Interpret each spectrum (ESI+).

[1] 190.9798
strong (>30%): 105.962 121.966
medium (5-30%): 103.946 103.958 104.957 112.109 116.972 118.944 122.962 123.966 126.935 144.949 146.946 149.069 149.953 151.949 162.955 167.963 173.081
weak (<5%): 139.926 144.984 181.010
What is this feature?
Reads as inorganic or metal-containing ion. A better scan would help confirm this. RT 377 s.

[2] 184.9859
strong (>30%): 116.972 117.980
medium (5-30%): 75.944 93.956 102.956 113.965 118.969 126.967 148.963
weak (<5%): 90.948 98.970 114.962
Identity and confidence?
Reads as inorganic or metal-containing ion. RT 372 s.

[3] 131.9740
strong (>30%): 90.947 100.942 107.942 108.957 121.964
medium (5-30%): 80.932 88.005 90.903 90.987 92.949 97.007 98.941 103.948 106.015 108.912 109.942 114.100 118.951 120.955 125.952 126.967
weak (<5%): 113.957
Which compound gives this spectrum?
Reads as inorganic or metal-containing ion. A better scan would help confirm this. RT 374 s.

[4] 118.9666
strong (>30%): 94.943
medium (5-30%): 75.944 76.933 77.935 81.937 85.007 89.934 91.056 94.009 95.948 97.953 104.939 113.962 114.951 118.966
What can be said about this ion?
Reads as inorganic or metal-containing ion. RT 379 s.

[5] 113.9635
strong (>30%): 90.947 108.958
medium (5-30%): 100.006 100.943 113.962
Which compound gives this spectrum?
Reads as inorganic or metal-containing ion. RT 373 s.

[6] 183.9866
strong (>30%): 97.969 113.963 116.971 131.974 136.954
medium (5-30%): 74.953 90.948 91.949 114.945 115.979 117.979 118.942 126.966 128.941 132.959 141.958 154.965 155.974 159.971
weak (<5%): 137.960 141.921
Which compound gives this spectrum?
Reads as inorganic or metal-containing ion. RT 385 s.

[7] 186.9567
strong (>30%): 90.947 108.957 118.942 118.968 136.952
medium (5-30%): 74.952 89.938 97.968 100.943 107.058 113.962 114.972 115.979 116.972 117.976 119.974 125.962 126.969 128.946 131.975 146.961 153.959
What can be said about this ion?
Reads as inorganic or metal-containing ion. RT 383 s.

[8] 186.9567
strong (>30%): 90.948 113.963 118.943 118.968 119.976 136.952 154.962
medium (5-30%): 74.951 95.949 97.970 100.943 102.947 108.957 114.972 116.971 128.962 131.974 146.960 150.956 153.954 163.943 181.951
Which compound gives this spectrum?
Reads as inorganic or metal-containing ion. RT 382 s.

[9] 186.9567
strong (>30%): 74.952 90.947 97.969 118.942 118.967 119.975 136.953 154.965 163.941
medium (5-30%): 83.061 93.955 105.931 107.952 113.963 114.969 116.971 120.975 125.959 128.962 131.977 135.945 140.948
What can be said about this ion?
Reads as inorganic or metal-containing ion. A better scan would help confirm this. RT 379 s.

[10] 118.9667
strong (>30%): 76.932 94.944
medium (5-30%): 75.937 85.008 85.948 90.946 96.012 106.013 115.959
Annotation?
Reads as inorganic or metal-containing ion. A better scan would help confirm this. RT 384 s.

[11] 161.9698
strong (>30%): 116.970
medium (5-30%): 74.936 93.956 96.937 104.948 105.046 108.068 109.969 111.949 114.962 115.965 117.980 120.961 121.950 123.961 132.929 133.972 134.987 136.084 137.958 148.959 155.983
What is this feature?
Mass differences fit CO2 to 117.980, CH2O2 to 115.965. RT 372 s.

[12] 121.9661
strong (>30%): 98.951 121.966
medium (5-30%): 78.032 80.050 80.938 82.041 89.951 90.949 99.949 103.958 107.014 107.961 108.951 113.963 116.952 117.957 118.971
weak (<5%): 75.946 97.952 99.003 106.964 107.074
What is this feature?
Reads as inorganic or metal-containing ion. A better scan would help confirm this. RT 371 s.

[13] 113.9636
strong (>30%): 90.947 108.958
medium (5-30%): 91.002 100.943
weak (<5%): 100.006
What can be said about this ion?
Reads as inorganic or metal-containing ion. RT 375 s.

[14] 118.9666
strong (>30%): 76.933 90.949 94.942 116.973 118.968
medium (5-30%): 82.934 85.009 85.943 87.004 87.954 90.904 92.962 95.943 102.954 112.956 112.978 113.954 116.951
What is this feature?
Reads as inorganic or metal-containing ion. RT 376 s.

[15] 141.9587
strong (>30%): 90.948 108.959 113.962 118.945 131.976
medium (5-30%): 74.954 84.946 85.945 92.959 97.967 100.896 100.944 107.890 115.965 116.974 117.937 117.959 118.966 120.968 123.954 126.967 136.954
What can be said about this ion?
Reads as inorganic or metal-containing ion. RT 374 s.

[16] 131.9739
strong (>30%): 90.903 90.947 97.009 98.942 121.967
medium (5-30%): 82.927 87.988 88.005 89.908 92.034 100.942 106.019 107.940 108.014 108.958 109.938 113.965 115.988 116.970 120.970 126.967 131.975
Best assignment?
Reads as inorganic or metal-containing ion. A better scan would help confirm this. RT 373 s.

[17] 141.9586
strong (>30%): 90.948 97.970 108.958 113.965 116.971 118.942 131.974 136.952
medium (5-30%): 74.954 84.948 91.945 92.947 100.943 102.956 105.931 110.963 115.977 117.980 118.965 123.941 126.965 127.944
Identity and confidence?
Reads as inorganic or metal-containing ion. A better scan would help confirm this. RT 373 s.

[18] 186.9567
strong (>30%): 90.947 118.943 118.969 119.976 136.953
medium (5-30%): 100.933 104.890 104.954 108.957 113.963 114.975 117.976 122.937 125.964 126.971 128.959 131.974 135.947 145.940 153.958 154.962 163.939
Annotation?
Reads as inorganic or metal-containing ion. A better scan would help confirm this. RT 381 s.

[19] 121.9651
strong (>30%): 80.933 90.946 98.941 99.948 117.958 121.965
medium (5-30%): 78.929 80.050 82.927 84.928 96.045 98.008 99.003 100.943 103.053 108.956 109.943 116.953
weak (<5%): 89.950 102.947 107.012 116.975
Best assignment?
Reads as inorganic or metal-containing ion. RT 377 s.

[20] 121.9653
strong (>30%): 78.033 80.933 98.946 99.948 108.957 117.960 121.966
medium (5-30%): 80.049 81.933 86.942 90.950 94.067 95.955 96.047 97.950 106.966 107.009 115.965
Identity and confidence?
Reads as inorganic or metal-containing ion. RT 382 s.

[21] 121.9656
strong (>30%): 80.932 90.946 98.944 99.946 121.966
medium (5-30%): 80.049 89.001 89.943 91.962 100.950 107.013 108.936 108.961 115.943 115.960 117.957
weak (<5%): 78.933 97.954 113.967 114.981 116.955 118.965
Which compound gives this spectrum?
Reads as inorganic or metal-containing ion. A better scan would help confirm this. RT 373 s.

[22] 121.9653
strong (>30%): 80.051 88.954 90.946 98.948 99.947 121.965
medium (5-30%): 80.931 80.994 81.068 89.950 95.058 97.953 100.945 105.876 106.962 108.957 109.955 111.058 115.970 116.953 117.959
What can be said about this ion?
Reads as inorganic or metal-containing ion. RT 384 s.

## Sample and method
Listed for the study as a whole: Mus musculus, Trypanosoma cruzi
Instrument: maXis
Study: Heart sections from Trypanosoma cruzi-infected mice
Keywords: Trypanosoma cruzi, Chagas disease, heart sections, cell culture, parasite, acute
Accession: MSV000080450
